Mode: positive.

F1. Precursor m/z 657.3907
strong (>30%): 263.1389 360.1917
medium (5-30%): 171.1492 [C9H19N2O+] 199.1440 [C10H19N2O2+] 229.1545 [C11H21N2O3+] 264.1425 361.1947
weak (<5%): 126.0545 169.1336 195.1123 197.1283 [C10H17N2O2+] 298.2128 362.1977 395.2647 459.2602 [C24H35N4O5+ loss of C10H18N2O2] 657.3952 [C34H53N6O7+ precursor]
Interpretation: [M+H]+ of C34H52N6O7; probably CC(C)C(N)C(=O)NC(C(=O)NC(C(=O)N1CCCC1C(=O)N1CCCC1C(=O)NC(Cc1ccccc1)C(=O)O)C(C)C)C(C)C or a near isomer. Eluted at 342 s.
Possible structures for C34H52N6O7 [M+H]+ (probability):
  0.72 CC(C)C(N)C(=O)NC(C(=O)NC(C(=O)N1CCCC1C(=O)N1CCCC1C(=O)NC(Cc1ccccc1)C(=O)O)C(C)C)C(C)C
  0.28 other

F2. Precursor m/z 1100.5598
strong (>30%): 230.1134 337.2233 365.2182 425.1909 594.3249 595.3263 1100.5652 [C55H78N11O13+ precursor]
medium (5-30%): 155.0805 [C7H11N2O2+] 183.1500 [C10H19N2O+] 217.1337 [C13H17N2O+] 231.1171 235.1445 244.1292 245.1288 252.1344 263.1399 338.2257 360.1927 366.2202 399.2020 426.1963 440.2503 577.2986 596.3293 609.3384 838.4427 839.4448 871.4670
Interpretation: Composition C55H78N11O13+; not identified further. Likely class: Carboxylic acids and derivatives. Eluted at 350 s.

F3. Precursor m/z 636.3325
strong (>30%): 233.1286 261.1235 376.1869
medium (5-30%): 116.0698 [C5H10NO2+] 120.0800 136.0746 [C8H10NO+] 183.1491 [C10H19N2O+] 211.1442 [C11H19N2O2+] 229.1541 [C11H21N2O3+] 233.1643 [C14H21N2O+] 234.1313 261.1596 262.1262 279.1338 312.1922 358.2127 377.1898
weak (<5%): 213.1247 229.0976 244.1283 262.1616 280.1373 326.2066 359.2168 385.2451 493.2821 521.2765 [C29H37N4O5+ loss of C5H9NO2] 636.3397 [C34H46N5O7+ precursor]
Interpretation: Ion formula probably C34H46N5O7+. A better scan would help confirm this. Eluted at 327 s.

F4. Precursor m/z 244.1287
strong (>30%): 128.0612 129.0689 [C10H9+ loss of C5H9NO2] 141.0685 [C11H9+ loss of C4H9NO2] 143.0847 [C11H11+ loss of C4H7NO2] 156.0923 157.0989 [C12H13+ loss of C3H5NO2] 168.0811 [C12H10N+ loss of C3H8O2] 170.0963 [C12H12N+ loss of C3H6O2] 171.1166 [C13H15+ loss of C2H3NO2] 183.1041 198.1273 [C14H16N+ loss of CH2O2] 230.1175 [C14H16NO2+ loss of CH2]
medium (5-30%): 115.0533 [C9H7+ loss of C6H11NO2] 117.0688 [C9H9+ loss of C6H9NO2] 119.0844 [C9H11+ loss of C6H7NO2] 130.0634 [C9H8N+ loss of C6H10O2] 130.0763 142.0771 144.0896 152.0692 [C8H10NO2+ loss of C7H8] 155.0759 158.1066 167.0847 [C13H11+ loss of C2H7NO2] 172.1136 182.0968 [C13H12N+ loss of C2H6O2] 184.1110 [C13H14N+ loss of C2H4O2] 185.0964 [C13H13O+ loss of C2H5NO] 199.1307
Interpretation: Likely formula C15H17NO2 ([M+H]+, ion C15H18NO2+). Eluted at 345 s.

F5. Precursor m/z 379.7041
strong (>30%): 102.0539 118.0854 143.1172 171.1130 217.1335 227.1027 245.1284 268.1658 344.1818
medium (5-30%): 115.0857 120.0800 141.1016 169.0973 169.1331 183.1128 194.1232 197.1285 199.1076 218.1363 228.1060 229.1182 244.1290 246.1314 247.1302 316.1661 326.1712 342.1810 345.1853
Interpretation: Small ions: 118.0854 C5H12NO2+, 115.0857 C5H11N2O+, 102.0539 C4H8NO2+. No confident formula. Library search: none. Eluted at 332 s.

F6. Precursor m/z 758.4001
strong (>30%): 344.1815 588.3022
medium (5-30%): 199.1077 [C9H15N2O3+] 217.1334 [C13H17N2O+] 227.1026 229.1178 245.1283 268.1655 345.1848 491.2498 589.3051 758.4057 [C37H56N7O10+ precursor]
weak (<5%): 120.0799 169.0970 171.1127 218.1365 228.1059 247.1289 326.1711 346.1866 387.2390 415.2339 471.2238 590.3078
Interpretation: Likely formula C37H55N7O10 ([M+H]+, ion C37H56N7O10+). Likely class: Carboxylic acids and derivatives. Eluted at 330 s.
Possible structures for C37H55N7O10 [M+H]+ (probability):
  0.22 CC(NC(=O)C(N)C(C)C)C(=O)N1CCCC1C(=O)NC(Cc1ccccc1)C(=O)N1CCCC1C(=O)NC(CCC(=O)O)C(=O)NC(C(=O)O)C(C)C (in silico)
  0.78 other

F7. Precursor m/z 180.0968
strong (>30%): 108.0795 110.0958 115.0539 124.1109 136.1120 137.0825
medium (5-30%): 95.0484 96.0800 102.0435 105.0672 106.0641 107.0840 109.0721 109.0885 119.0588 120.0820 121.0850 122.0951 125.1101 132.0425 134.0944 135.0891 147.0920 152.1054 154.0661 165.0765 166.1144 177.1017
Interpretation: Small ions: 121.0850 C5H13O3+. No confident formula. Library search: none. Eluted at 344 s.

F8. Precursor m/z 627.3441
strong (>30%): 116.0698 [C5H10NO2+] 136.0750 [C8H10NO+] 217.1336 [C13H17N2O+] 218.1364 245.1286 246.1317 263.1390 360.1917 361.1949 383.2289
medium (5-30%): 117.0730 120.0798 137.0783 155.0811 [C7H11N2O2+] 183.1494 [C10H19N2O+] 219.1395 229.1548 235.1440 236.1467 247.1342 264.1421 286.1757 326.2074 362.1974 384.2311 508.2620 524.2575 627.3490 [C32H47N6O7+ precursor]
Interpretation: [M+H]+ of C32H46N6O7; a weak lead is Isoleucine, L-prolyl-phenylalanyl-prolylglycyl-prolyl-, CCC(C)C(NC(=O)C1CCCN1C(=O)CNC(=O)C1CCCN1C(=O)C(Cc1ccccc1)NC(=O)C1CCCN1)C(=O)O or something close to it. Likely class: Polypeptides. Eluted at 328 s.
Possible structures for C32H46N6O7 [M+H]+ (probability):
  0.26 Isoleucine, L-prolyl-phenylalanyl-prolylglycyl-prolyl-, CCC(C)C(NC(=O)C1CCCN1C(=O)CNC(=O)C1CCCN1C(=O)C(Cc1ccccc1)NC(=O)C1CCCN1)C(=O)O
  0.74 other

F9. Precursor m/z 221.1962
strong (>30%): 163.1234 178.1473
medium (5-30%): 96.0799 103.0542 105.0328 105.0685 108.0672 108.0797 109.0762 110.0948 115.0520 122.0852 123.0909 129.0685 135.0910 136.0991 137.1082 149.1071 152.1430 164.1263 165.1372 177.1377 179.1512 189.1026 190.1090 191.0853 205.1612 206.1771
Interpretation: No confident formula. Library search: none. Eluted at 350 s.

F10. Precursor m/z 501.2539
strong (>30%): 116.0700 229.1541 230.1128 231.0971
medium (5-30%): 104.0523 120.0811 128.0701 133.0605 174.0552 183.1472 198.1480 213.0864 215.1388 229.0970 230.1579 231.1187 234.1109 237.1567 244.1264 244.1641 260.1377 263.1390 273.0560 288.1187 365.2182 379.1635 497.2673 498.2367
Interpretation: Small ions: 116.0700 C5H10NO2+. No confident formula. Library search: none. Eluted at 340 s.

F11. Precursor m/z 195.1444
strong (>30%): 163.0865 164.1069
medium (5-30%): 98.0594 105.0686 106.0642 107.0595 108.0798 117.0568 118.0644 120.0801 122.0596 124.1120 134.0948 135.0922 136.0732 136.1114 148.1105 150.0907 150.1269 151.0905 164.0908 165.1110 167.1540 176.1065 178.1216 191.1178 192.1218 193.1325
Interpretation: No confident formula. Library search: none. Eluted at 344 s.

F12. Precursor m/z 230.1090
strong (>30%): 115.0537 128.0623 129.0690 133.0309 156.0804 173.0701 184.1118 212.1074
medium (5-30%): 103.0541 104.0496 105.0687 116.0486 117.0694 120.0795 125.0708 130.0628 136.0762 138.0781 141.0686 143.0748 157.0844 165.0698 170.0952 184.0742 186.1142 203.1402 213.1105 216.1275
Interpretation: No confident formula. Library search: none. Eluted at 349 s.

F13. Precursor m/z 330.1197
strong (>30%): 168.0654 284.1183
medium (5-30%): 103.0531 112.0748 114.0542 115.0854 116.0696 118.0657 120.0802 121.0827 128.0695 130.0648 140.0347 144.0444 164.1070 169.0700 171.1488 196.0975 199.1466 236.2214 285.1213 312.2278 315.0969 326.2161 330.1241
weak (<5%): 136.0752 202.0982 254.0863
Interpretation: Precursor loses C6H10O5 to 168.0654. Small ions: 130.0648 C9H8N+, 116.0696 C5H10NO2+, 115.0854 C5H11N2O+. No confident formula. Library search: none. Eluted at 340 s.

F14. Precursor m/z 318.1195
strong (>30%): 222.0663 300.1132 [C19H14N3O+ loss of H2O]
medium (5-30%): 301.1167
weak (<5%): 155.0600 156.0444 183.0545 223.0699
Interpretation: Ion formula probably C19H16N3O2+. Eluted at 331 s.

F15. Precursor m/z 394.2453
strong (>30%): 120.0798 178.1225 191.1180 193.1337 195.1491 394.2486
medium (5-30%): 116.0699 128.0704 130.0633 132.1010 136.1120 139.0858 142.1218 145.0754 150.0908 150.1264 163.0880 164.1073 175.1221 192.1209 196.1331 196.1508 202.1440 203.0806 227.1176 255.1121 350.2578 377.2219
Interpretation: Precursor loses CO2 to 350.2578. Ranked ion formulas (unconfirmed): C24H32N3O2+ (score 0.64, explains 90%); C21H36N3O2S+ (score 0.10, explains 93%). The first would be C24H31N3O2 as [M+H]+. Under C24H32N3O2+: fragment formulas: 377.2219 C24H29N2O2+, 350.2578 C23H32N3+, 255.1121 C15H15N2O2+, 227.1176 C14H15N2O+, 203.0806 C11H11N2O2+, 196.1331 C11H18NO2+, 195.1491 C11H19N2O+, 193.1337 C11H17N2O+, 191.1180 C11H15N2O+, 178.1225 C11H16NO+, 175.1221 C11H15N2+, 164.1073 C10H14NO+, 150.1264 C10H16N+, 150.0908 C9H12NO+, 145.0754 C9H9N2+, 142.1218 C8H16NO+, 139.0858 C7H11N2O+, 136.1120 C9H14N+, 132.1010 C6H14NO2+, 130.0633 C9H8N+, 128.0704 C6H10NO2+, 116.0699 C5H10NO2+. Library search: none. Eluted at 339 s.

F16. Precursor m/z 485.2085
strong (>30%): 116.0697 [C5H10NO2+] 159.0437 [C10H7O2+] 211.1430 [C11H19N2O2+] 215.1064 [C14H15O2+] 215.1399 217.0817 [C8H13N2O5+] 232.1332 [C14H18NO2+] 250.1461 449.1917 [C22H29N2O8+ loss of 2 H2O]
medium (5-30%): 102.0547 [C4H8NO2+] 118.0851 [C5H12NO2+] 120.0795 128.0688 [C6H10NO2+] 144.0437 [C9H6NO+] 170.0601 [C11H8NO+] 170.0809 [C8H12NO3+] 213.1235 [C10H17N2O3+] 215.0822 217.1336 [C13H17N2O+] 229.1551 233.1160 [C14H17O3+] 244.1275 245.1292 269.1298 [C9H21N2O7+] 291.1353 372.1468 390.1547 [C20H24NO7+ loss of C2H9NO3] 395.2284
Interpretation: Likely formula C22H32N2O10 ([M+H]+, ion C22H33N2O10+). Likely class: Carboxylic acids and derivatives. A better scan would help confirm this. Eluted at 329 s.
Possible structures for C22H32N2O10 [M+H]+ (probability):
  0.16 CC(=O)NC(CC(=O)O)C(O)C(O)C(=O)NC(CC(C)C)C(O)Cc1cccc(O)c1C(=O)O (in silico)
  0.84 other

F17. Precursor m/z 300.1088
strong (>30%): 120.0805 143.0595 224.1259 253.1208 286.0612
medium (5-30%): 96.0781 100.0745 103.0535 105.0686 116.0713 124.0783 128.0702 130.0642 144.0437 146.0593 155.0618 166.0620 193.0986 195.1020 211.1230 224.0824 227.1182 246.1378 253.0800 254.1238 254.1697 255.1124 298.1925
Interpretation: Precursor loses C6H8O6 to 124.0783. Small ions: 116.0713 C5H10NO2+. No confident formula. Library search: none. Eluted at 335 s.

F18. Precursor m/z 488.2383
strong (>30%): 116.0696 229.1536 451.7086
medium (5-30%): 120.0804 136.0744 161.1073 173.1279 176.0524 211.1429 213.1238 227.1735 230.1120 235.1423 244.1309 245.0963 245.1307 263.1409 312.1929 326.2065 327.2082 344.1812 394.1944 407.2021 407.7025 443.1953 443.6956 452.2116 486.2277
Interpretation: Small ions: 116.0696 C5H10NO2+. No confident formula. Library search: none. Eluted at 346 s.

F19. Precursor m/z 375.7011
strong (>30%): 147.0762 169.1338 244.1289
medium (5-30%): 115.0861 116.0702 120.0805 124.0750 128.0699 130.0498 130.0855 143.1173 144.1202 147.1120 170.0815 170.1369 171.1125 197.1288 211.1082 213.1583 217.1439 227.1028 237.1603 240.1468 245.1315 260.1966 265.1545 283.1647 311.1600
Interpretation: Small ions: 116.0702 C5H10NO2+, 115.0861 C5H11N2O+. No confident formula. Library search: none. Eluted at 348 s.

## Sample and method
Sample origin: Photorhabdus or Xenorhabdus
MS platform: impact
Preparation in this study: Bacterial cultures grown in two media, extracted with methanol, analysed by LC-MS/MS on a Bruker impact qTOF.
Method: Bruker impact qTOF LC-MS/MS
Extract: methanol
Material: bacterial culture extract
Dataset: PhotoXeno Thai screen
